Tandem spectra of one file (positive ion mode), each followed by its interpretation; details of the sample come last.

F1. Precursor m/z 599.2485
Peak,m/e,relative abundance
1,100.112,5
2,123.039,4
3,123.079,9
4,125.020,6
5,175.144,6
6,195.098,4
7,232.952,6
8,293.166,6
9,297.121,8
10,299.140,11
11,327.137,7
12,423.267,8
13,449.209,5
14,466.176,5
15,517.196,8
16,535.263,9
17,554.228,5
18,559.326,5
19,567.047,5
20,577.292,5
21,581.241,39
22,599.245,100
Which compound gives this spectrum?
Precursor loses CH3NO to 554.228. Fragments with one fitting formula: 100.112 C6H14N+.

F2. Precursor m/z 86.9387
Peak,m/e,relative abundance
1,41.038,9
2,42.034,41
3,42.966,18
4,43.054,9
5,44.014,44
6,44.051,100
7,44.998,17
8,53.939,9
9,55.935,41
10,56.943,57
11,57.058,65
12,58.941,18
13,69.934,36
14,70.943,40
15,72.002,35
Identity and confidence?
No confident match or formula.

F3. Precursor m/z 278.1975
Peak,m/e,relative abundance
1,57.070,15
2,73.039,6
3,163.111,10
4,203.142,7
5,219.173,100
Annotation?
Ranked ion formulas (unconfirmed): C14H24N5O+ 0.44. Fragments with one fitting formula: 73.039 C2H5N2O+, 57.070 C4H9+.

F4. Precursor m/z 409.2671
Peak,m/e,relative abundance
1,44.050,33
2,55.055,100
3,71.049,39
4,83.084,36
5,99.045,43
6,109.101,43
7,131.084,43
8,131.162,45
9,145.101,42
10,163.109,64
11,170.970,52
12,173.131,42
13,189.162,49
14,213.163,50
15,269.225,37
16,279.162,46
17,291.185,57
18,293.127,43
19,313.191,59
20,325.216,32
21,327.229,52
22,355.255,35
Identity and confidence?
Fragments with one fitting formula: 145.101 C11H13+, 109.101 C8H13+, 99.045 C5H7O2+, 83.084 C6H11+, 55.055 C4H7+, 44.050 C2H6N+.

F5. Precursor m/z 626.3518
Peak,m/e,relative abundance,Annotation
1,90.090,13,
2,92.015,21,
3,100.112,13,C6H14N+
4,116.070,16,C5H10NO2+
5,201.165,8,
6,247.093,9,
7,253.103,16,C20H13+
8,271.204,16,C19H27O+
9,294.133,9,C15H20NO5+
10,311.136,9,
11,317.031,14,
12,414.300,100,C26H40NO3+
13,415.315,16,
14,423.704,12,
15,432.309,65,C26H42NO4+ (C6H10O7 lost)
16,433.323,24,
17,450.316,28,
18,518.294,15,C25H44NO10+ (C7H8O lost)
19,554.157,11,
20,590.356,8,
21,594.290,13,
22,595.207,13,
Which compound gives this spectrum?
Ion formula probably C32H52NO11+. (p = 0.57).
Candidates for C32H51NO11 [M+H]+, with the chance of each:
29% Glycochenodeoxycholic acid 3-glucuronide, CC(CCC(=O)NCC(=O)O)C1CCC2C3C(O)CC4CC(OC5OC(C(=O)O)C(O)C(O)C5O)CCC4(C)C3CCC12C
3% CC(CCC(=O)NCC(=O)O)C1CCC2C3CCC4CC(OC5OC(C(=O)O)C(O)C(O)C5O)CCC4(C)C3CC(O)C12C (in silico)
68% not listed

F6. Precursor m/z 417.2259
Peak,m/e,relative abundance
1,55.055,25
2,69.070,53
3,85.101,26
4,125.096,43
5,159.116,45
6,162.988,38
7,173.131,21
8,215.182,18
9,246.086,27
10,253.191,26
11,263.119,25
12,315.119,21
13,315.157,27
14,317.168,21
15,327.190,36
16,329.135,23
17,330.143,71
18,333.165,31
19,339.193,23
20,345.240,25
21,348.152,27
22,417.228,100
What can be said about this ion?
Ranked ion formulas (unconfirmed): C19H33N2O8+ 0.14. Fragments with one fitting formula: 159.116 C12H15+, 85.101 C6H13+, 69.070 C5H9+, 55.055 C4H7+.

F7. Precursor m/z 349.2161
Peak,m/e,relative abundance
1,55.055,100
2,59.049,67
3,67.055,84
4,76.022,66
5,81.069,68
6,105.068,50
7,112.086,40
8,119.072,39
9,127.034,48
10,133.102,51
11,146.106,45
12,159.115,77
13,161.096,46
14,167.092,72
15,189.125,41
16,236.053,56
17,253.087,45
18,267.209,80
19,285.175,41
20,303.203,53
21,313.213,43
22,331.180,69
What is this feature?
Ion formula probably C24H29O2+.

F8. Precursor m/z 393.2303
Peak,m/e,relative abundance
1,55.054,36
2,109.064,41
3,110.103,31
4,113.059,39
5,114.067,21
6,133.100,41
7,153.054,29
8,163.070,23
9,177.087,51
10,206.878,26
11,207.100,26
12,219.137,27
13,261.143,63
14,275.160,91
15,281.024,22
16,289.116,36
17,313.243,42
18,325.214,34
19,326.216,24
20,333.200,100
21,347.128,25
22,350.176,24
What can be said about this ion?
Fragments with one fitting formula: 55.054 C4H7+.

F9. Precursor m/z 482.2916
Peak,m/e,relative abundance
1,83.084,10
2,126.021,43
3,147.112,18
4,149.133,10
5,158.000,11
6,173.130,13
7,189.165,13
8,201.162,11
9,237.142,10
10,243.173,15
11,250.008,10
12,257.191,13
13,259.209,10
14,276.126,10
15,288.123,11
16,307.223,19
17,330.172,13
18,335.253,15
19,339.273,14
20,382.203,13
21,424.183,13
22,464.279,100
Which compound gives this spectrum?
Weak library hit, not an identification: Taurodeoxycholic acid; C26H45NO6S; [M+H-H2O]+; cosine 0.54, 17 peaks. Precursor loses H2O to 464.279. Fragments with one fitting formula: 149.133 C11H17+, 147.112 C6H15N2O2+.

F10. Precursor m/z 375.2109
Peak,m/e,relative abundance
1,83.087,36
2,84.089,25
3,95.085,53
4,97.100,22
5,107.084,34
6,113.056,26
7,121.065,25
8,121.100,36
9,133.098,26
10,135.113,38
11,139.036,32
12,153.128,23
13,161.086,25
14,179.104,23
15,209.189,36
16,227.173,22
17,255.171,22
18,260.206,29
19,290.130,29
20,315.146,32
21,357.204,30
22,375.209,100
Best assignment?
Fragments with one fitting formula: 153.128 C10H17O+, 97.100 C7H13+, 95.085 C7H11+.

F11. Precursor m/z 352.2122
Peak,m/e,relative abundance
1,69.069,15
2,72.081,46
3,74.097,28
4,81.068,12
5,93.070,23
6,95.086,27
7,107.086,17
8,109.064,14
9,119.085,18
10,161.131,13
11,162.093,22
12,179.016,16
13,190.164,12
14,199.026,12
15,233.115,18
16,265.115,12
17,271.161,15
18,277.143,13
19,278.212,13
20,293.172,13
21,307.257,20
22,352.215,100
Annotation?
Precursor loses C2H2O3 to 278.212. Fragments with one fitting formula: 107.086 C8H11+, 95.086 C7H11+, 93.070 C7H9+, 74.097 C4H12N+, 72.081 C4H10N+, 69.069 C5H9+.

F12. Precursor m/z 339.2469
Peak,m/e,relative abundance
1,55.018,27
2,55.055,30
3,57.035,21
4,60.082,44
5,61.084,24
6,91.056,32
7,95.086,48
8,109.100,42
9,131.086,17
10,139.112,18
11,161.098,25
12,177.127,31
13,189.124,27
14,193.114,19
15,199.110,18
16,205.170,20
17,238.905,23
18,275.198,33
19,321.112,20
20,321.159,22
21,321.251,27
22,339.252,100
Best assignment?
Fragments with one fitting formula: 131.086 C10H11+, 109.100 C8H13+, 95.086 C7H11+, 57.035 C3H5O+, 55.055 C4H7+, 55.018 C3H3O+.

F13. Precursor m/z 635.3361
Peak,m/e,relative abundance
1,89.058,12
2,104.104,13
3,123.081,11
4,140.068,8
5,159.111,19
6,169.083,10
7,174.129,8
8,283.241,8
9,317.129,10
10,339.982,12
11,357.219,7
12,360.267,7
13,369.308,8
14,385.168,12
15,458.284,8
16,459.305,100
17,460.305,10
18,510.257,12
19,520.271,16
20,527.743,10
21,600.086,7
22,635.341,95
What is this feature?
Precursor loses C6H8O6 to 459.305. Fragments with one fitting formula: 123.081 C8H11O+.

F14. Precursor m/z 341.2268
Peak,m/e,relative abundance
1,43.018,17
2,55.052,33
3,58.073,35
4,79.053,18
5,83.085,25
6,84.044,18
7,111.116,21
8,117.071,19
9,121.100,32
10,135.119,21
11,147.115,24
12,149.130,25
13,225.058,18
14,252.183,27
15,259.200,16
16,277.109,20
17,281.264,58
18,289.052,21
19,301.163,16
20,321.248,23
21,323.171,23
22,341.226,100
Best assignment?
Fragments with one fitting formula: 117.071 C9H9+, 111.116 C8H15+, 84.044 C4H6NO+, 83.085 C6H11+, 43.018 C2H3O+. Possible markers: 84.044 (glutamate or glutamine fragment).

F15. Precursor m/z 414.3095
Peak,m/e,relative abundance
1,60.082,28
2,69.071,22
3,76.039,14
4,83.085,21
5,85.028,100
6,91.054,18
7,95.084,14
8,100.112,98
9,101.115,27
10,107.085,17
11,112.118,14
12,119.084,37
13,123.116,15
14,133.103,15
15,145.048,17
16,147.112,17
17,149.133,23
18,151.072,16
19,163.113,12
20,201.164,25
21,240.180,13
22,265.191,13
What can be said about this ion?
Fragments with one fitting formula: 163.113 C11H15O+, 149.133 C11H17+, 147.112 C6H15N2O2+, 123.116 C9H15+, 107.085 C8H11+, 100.112 C6H14N+, 91.054 C7H7+, 85.028 C4H5O2+, 83.085 C6H11+, 76.039 C2H6NO2+, 60.082 C3H10N+. Possible markers: 91.054 (benzyl or tropylium), 85.028 (the acylcarnitine marker).

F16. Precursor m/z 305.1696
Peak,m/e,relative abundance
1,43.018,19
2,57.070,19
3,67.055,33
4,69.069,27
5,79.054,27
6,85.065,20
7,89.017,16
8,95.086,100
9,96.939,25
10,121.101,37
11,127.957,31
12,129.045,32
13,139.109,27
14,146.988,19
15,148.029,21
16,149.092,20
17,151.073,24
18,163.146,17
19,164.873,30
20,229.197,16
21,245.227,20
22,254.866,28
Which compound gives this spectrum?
Fragments with one fitting formula: 121.101 C9H13+, 95.086 C7H11+, 79.054 C6H7+, 69.069 C5H9+, 67.055 C5H7+, 57.070 C4H9+, 43.018 C2H3O+.

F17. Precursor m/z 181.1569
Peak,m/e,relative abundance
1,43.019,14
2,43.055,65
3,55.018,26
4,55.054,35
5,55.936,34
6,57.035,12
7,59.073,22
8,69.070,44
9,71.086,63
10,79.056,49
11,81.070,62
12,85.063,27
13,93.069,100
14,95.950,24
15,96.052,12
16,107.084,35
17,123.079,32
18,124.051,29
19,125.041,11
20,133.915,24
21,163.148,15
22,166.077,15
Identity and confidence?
Fragments with one fitting formula: 93.069 C7H9+, 81.070 C6H9+, 71.086 C5H11+, 69.070 C5H9+, 55.054 C4H7+, 55.018 C3H3O+, 43.055 C3H7+.

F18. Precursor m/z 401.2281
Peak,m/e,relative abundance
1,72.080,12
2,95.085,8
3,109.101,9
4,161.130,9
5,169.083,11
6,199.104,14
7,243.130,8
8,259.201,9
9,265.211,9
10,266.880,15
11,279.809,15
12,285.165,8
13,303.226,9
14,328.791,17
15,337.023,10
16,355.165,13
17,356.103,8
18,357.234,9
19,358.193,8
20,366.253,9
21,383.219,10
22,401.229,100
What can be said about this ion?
Precursor loses H2O to 383.219. Fragments with one fitting formula: 109.101 C8H13+, 72.080 C4H10N+.

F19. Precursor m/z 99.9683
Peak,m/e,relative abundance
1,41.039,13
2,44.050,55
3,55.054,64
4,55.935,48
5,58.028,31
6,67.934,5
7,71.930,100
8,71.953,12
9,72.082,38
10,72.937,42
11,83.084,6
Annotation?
No annotation.

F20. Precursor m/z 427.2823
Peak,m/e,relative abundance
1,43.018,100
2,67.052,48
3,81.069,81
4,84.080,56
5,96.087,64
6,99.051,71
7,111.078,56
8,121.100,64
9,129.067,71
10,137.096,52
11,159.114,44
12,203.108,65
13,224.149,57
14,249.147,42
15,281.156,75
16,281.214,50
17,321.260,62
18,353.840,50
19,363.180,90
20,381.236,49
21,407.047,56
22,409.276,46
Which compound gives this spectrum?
Fragments with one fitting formula: 84.080 C5H10N+, 81.069 C6H9+, 43.018 C2H3O+. Possible markers: 84.080 (lysine or pipecolate immonium).

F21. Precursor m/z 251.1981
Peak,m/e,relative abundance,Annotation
1,43.056,25,
2,55.018,27,C3H3O+ (C11H25NaO lost)
3,57.071,92,C4H9+ (C10H19NaO2 lost)
4,67.055,100,C5H7+ (C9H21NaO2 lost)
5,72.034,38,
6,81.068,52,
7,83.085,41,C6H11+ (C8H17NaO2 lost)
8,93.070,42,C7H9+ (C7H19NaO2 lost)
9,95.047,52,C4H8NaO+ (C10H20O lost)
10,95.085,36,C7H11+ (C7H17NaO2 lost)
11,98.984,64,
12,106.989,33,
13,107.083,26,
14,109.101,58,C8H13+ (C6H15NaO2 lost)
15,131.882,29,
16,150.914,35,
17,153.051,49,
18,156.866,25,
19,157.101,26,
20,175.110,32,
21,209.120,45,
22,218.863,34,
Annotation?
Ion formula probably C14H28NaO2+. (p = 0.66).
Candidates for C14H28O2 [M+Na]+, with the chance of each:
31% Ethyl dodecanoate, CCCCCCCCCCCC(=O)OCC
4% Dodecyl acetate, CCCCCCCCCCCCOC(C)=O
65% not listed

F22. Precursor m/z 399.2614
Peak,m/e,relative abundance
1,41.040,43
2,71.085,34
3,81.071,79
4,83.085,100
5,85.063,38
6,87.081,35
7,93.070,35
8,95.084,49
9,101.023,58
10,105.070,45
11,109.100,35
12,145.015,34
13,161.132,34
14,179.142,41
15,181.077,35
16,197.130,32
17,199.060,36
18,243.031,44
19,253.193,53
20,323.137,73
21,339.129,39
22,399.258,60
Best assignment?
Fragments with one fitting formula: 161.132 C12H17+, 105.070 C8H9+, 101.023 C4H5O3+, 93.070 C7H9+, 87.081 C5H11O+, 83.085 C6H11+, 71.085 C5H11+, 41.040 C3H5+.

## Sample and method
Organism: Homo sapiens
Acquired on: 6545 Q-TOF LC/MS
Study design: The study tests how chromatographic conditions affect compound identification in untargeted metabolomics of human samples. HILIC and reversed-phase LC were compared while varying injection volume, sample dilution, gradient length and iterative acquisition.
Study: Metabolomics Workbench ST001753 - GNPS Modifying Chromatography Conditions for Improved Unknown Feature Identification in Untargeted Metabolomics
Keywords: GNPS
Repository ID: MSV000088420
